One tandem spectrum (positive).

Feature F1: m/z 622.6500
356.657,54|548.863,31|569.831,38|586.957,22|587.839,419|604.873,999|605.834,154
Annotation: The ion is C41H84NO2+. This scan alone may not settle the call. Eluted at 66.9 min.

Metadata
Organism: Homo sapiens
Acquired on: LTQ Orbitrap Velos
Treatment: icMERS-CoV infection
Material: primary human airway epithelial cells
Method: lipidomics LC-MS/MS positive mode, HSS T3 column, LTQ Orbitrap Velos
Time: 48 h
Study: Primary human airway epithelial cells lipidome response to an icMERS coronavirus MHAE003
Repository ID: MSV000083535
